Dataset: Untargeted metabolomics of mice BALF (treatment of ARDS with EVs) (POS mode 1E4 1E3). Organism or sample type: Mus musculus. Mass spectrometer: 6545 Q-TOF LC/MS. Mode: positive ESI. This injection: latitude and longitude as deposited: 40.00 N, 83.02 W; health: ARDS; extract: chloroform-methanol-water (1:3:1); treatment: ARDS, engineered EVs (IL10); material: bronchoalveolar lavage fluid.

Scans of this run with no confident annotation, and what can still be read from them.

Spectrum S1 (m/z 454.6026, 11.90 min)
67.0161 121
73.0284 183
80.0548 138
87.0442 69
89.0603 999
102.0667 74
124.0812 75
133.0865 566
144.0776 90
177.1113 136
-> No formula scored well. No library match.

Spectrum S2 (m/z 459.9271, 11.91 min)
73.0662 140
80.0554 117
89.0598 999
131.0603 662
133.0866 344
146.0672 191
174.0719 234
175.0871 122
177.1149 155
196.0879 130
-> No formula scored well. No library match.

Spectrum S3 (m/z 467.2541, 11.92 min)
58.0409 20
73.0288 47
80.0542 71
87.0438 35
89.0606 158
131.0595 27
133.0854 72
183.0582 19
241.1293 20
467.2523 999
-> No formula scored well. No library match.

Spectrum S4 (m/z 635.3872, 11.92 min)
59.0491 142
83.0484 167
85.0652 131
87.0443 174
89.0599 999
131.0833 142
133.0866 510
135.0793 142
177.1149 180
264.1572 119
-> Likely HO-PEG14-OH, OCCOCCOCCOCCOCCOCCOCCOCCOCCOCCOCCOCCOCCOCCO (C28H58O15, [M+H]+). Class: Organooxygen compounds. Confidence 0.82.
Chance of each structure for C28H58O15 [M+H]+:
HO-PEG14-OH, OCCOCCOCCOCCOCCOCCOCCOCCOCCOCCOCCOCCOCCOCCO 0.82
not listed 0.18
Peak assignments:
59.0491: C3H7O+
83.0484: C5H7O+
85.0652: C5H9O+
87.0443: C4H7O2+
89.0599: C4H9O2+
133.0866: C6H13O3+

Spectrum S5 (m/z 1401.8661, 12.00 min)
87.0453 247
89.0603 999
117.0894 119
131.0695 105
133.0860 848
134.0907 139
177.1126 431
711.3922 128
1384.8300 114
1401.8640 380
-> No formula scored well. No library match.

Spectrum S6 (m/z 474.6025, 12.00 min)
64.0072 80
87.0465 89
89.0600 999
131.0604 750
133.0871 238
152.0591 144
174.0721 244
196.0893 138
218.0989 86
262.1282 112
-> No formula scored well. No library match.

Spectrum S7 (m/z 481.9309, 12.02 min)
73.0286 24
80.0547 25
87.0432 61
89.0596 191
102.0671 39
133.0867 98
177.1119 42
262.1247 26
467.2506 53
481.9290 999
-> No formula scored well. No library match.

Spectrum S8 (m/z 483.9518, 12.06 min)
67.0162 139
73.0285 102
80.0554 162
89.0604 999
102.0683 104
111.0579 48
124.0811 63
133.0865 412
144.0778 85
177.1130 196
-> No formula scored well. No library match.
